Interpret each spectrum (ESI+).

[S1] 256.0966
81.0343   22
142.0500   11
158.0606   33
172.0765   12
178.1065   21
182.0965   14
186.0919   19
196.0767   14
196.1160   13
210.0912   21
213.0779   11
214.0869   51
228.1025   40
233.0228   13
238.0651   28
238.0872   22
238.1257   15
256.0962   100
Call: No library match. Ranked ion formulas (unconfirmed): C15H14NO3+ (55% of fragment height). The first would be C15H13NO3 as [M+H]+. If C15H14NO3+: assigned ions: 238.0872 C15H12NO2+, 228.1025 C14H14NO2+, 214.0869 C13H12NO2+, 196.0767 C13H10NO+, 186.0919 C12H12NO+, 182.0965 C13H12N+, 172.0765 C11H10NO+, 158.0606 C10H8NO+, 142.0500 C6H8NO3+, 81.0343 C5H5O+. Losses from the precursor: H2O to 238.0872, CO to 228.1025, C2H2O to 214.0869, CH2O2 to 210.0912. RT 9.9 min.

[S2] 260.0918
70.0661   11 <C4H8N+ (loss of C10H6O4)>
86.0972   17
120.0815   20 <C8H10N+ (loss of C6H4O4)>
136.0762   9 <C8H10NO+ (loss of C6H4O3)>
154.9329   7
172.0757   7 <C11H10NO+ (loss of C3H4O3)>
172.9429   5
195.9592   8
196.0758   8 <C13H10NO+ (loss of CH2O2 + H2O)>
200.0717   13 <C12H10NO2+ (loss of C2H4O2)>
214.0869   100 <C13H12NO2+ (loss of CH2O2)>
215.0511   12
220.0549   13
231.1132   14
238.0666   19
242.0809   20
242.1388   7
260.0917   98 <C14H14NO4+ precursor>
Call: Likely formula C14H13NO4 ([M+H]+, ion C14H14NO4+). RT 9.9 min.

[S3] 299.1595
70.0656   28 <C4H8N+>
72.0813   11 <C4H10N+>
81.0339   9 <C5H5O+>
86.0972   47 <C5H12N+>
116.0711   100 <C5H10NO2+ (loss of C9H13NO3)>
120.0817   10 <C8H10N+ (loss of C6H13NO5)>
121.0652   19 <C8H9O+ (loss of C6H14N2O4)>
140.0711   43 <C7H10NO2+ (loss of C7H13NO3)>
154.0865   13 <C8H12NO2+ (loss of C6H11NO3)>
156.1025   24 <C8H14NO2+ (loss of C6H9NO3)>
168.0654   18 <C8H10NO3+ (loss of C6H13NO2)>
216.0659   10
217.0692   18
253.0954   12 <C12H15NO5+•>
253.1564   20 <C13H21N2O3+ (loss of CH2O2)>
254.1420   21
272.1280   11
282.0774   11
Call: Best ion formula, uncertain: C14H23N2O5+. Likely class: Carboxylic acids and derivatives. RT 9.9 min.
Candidates for C14H22N2O5 [M+H]+, with the chance of each: CCC(C)C(NC(=O)C1CO1)C(=O)N1CCCC1C(=O)O, p=0.09 | CCC(C)C(N)C(=O)NC1(C(=O)O)CCC2C(C(=O)O)C21, p=0.03 | none of these, p=0.88

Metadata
Source given for the study: cereal vinegar sediment (food)
Instrument: Q Exactive HF-X
Preparation in this study: 100 mg sediment extracted with 80% methanol containing 2-chlorophenylalanine, bead grinding, ultrasonication, centrifugation, 0.22 um filtration. Vanquish UHPLC, HSS T3 column, Q Exactive HF-X, positive mode, DDA HCD.
Sample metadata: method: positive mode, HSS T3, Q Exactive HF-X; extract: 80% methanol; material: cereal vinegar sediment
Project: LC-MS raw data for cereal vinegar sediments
